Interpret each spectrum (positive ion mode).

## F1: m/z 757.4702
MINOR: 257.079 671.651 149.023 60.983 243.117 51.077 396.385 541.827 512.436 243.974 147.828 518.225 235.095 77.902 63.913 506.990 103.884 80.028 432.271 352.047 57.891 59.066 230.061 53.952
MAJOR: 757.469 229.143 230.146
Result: The ion is C38H70NaO13+. This ion alone may not settle the call. Retention time: 1122 s.

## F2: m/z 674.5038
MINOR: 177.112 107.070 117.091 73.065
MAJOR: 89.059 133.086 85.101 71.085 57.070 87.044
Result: Peaks explained: 133.086 C6H13O3+, 89.059 C4H9O2+, 85.101 C6H13+, 71.085 C5H11+. [M+NH4]+ of C33H68O12; a weak lead is CCCCCCCCCCCOCCOCCOCCOCCOCCOCCOCCOCCOCCOCCOCCO or something close to it. Retention time: 1146 s.
Possible structures for C33H68O12 [M+NH4]+ (probability): CCCCCCCCCCCOCCOCCOCCOCCOCCOCCOCCOCCOCCOCCOCCO, p=64%; other, p=36%

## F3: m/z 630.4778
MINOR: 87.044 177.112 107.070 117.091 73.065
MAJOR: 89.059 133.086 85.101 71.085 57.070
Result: Peaks explained: 133.086 C6H13O3+, 89.059 C4H9O2+, 87.044 C4H7O2+, 85.101 C6H13+, 71.085 C5H11+, 57.070 C4H9+. [M+NH4]+ of C31H64O11; a weak lead is CCCCCCCCCCCOCCOCCOCCOCCOCCOCCOCCOCCOCCOCCO or something close to it. Likely class: Organooxygen compounds. Retention time: 1147 s.
Possible structures for C31H64O11 [M+NH4]+ (probability): CCCCCCCCCCCOCCOCCOCCOCCOCCOCCOCCOCCOCCOCCO, p=61%; other, p=39%

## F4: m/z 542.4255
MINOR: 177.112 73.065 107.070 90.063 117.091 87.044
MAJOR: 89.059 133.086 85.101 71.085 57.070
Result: Main product ions: 177.112 C8H17O4+, 133.086 C6H13O3+, 89.059 C4H9O2+, 85.101 C6H13+, 71.085 C5H11+, 57.070 C4H9+. [M+NH4]+ of C27H56O9; a weak lead is CCCCCCCCCCCOCCOCCOCCOCCOCCOCCOCCOCCO or something close to it. Likely class: Organooxygen compounds. Retention time: 1148 s.
Possible structures for C27H56O9 [M+NH4]+ (probability): CCCCCCCCCCCOCCOCCOCCOCCOCCOCCOCCOCCO, p=60%; other, p=40%

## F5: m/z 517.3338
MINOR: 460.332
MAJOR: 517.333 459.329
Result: Ion formula probably C25H50NaO9+. Likely class: Carboxylic acids and derivatives. Retention time: 1153 s.

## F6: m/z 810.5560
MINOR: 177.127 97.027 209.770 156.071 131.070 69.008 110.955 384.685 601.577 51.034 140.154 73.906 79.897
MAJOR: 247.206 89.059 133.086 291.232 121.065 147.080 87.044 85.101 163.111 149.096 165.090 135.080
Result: Main product ions: 247.206 C17H27O+, 133.086 C6H13O3+, 89.059 C4H9O2+. [M+NH4]+ of C41H76O14; a weak lead is CCCCCCCCCc1ccc(OCCOCCOCCOCCOCCOCCOCCOCCOCCOCCOCCOCCOCCO)cc1 or something close to it. Retention time: 1158 s.
Possible structures for C41H76O14 [M+NH4]+ (probability): CCCCCCCCCc1ccc(OCCOCCOCCOCCOCCOCCOCCOCCOCCOCCOCCOCCOCCO)cc1, p=23%; CCCCCCC(C)(C)c1ccc(OCCOCCOCCOCCOCCOCCOCCOCCOCCOCCOCCOCCOCCO)cc1, p=5%; CCC(C)CCC(CC)c1ccc(OCCOCCOCCOCCOCCOCCOCCOCCOCCOCCOCCOCCOCCO)cc1, p=5%; CCCCCC(C)(CC)c1ccc(OCCOCCOCCOCCOCCOCCOCCOCCOCCOCCOCCOCCOCCO)cc1, p=3%; other, p=64%

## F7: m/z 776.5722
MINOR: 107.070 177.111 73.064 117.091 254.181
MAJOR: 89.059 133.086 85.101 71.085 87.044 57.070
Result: Likely formula C38H78O14 ([M+NH4]+, ion C38H82NO14+). Likely class: Organooxygen compounds. Retention time: 1176 s.
Possible structures for C38H78O14 [M+NH4]+ (probability): CCCCCCCCCCCCOCCOCCOCCOCCOCCOCCOCCOCCOCCOCCOCCOCCOCCO, p=47%; other, p=53%

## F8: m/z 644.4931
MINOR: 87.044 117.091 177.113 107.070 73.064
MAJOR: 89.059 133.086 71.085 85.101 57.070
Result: Fragment formulas: 133.086 C6H13O3+, 89.059 C4H9O2+. [M+NH4]+ of C32H66O11; a weak lead is CCCCCCCCCCCCOCCOCCOCCOCCOCCOCCOCCOCCOCCOCCO or something close to it. Retention time: 1181 s.
Possible structures for C32H66O11 [M+NH4]+ (probability): CCCCCCCCCCCCOCCOCCOCCOCCOCCOCCOCCOCCOCCOCCO, p=49%; other, p=51%

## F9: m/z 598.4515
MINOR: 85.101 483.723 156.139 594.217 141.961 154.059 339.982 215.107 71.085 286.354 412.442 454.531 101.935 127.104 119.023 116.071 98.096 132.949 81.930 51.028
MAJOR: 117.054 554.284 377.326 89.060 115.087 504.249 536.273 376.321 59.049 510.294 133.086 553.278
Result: Fragments: 377.326 C21H45O5+, 117.054 C5H9O3+. Ion formula probably C30H64NO10+. Retention time: 1200 s.

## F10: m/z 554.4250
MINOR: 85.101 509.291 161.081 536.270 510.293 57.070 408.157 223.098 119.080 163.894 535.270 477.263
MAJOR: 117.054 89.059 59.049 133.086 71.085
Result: Peaks explained: 133.086 C6H13O3+, 117.054 C5H9O3+, 89.059 C4H9O2+, 85.101 C6H13+, 71.085 C5H11+, 59.049 C3H7O+. [M+NH4]+ of C28H56O9; a weak lead is CCCCCCCCCCCCCOCCOCCOCCOCCOCCOCCOCC(=O)OC or something close to it. Likely class: Carboxylic acids and derivatives. Retention time: 1203 s.
Possible structures for C28H56O9 [M+NH4]+ (probability): CCCCCCCCCCCCCOCCOCCOCCOCCOCCOCCOCC(=O)OC, p=41%; CCCCCCCCCCCCOCCOCCOCCOCCOCCOCCOCCC(=O)OC, p=5%; other, p=54%

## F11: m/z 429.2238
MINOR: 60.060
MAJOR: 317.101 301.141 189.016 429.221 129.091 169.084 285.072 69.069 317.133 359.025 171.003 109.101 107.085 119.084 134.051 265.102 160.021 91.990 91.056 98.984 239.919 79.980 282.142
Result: Peaks explained: 301.141 C16H22NaO4+, 189.016 C8H6NaO4+. Likely formula C23H34O6 ([M+Na]+, ion C23H34NaO6+). Retention time: 1239 s.

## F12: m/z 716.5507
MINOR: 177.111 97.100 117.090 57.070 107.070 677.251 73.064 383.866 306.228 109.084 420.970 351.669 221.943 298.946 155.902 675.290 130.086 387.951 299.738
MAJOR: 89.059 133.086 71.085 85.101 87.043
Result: Fragments: 133.086 C6H13O3+, 89.059 C4H9O2+, 71.085 C5H11+. [M+NH4]+ of C36H74O12; a weak lead is CCCCCCCCCCCCCCOCCOCCOCCOCCOCCOCCOCCOCCOCCOCCOCCO or something close to it. Likely class: Organooxygen compounds. Retention time: 1241 s.
Possible structures for C36H74O12 [M+NH4]+ (probability): CCCCCCCCCCCCCCOCCOCCOCCOCCOCCOCCOCCOCCOCCOCCOCCO, p=54%; other, p=46%

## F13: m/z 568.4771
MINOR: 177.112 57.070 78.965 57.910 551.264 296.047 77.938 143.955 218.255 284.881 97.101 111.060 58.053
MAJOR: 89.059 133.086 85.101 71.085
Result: Assigned ions: 85.101 C6H13+, 71.085 C5H11+, 57.070 C4H9+. [M+NH4]+ of C30H62O8; a weak lead is CCCCCCCCCCCCCCCCOCCOCCOCCOCCOCCOCCOCCO or something close to it. Likely class: Organooxygen compounds. Retention time: 1249 s.
Possible structures for C30H62O8 [M+NH4]+ (probability): CCCCCCCCCCCCCCCCOCCOCCOCCOCCOCCOCCOCCO, p=63%; other, p=37%

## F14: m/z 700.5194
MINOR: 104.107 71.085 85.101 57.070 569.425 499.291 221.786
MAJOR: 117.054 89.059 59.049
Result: Ranked ion formulas (unconfirmed): C35H74NO12+ (score 0.37, explains 64%). Fragments with one fitting formula: 117.054 C5H9O3+, 89.059 C4H9O2+, 59.049 C3H7O+. Often a marker: 89.059 (polyethylene glycol unit); isomers are possible. Retention time: 1274 s.

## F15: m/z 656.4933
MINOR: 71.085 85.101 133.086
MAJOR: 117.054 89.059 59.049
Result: Ion formula probably C33H70NO11+. The call may need more than this one scan. Retention time: 1276 s.

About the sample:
Source given for the study: environmental samples
MS platform: Q Exactive
Preparation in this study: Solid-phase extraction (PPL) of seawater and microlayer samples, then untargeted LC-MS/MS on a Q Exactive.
Setting: seaspray mesocosm
Material: dissolved organic matter
Extract: solid-phase extraction (PPL)
Project: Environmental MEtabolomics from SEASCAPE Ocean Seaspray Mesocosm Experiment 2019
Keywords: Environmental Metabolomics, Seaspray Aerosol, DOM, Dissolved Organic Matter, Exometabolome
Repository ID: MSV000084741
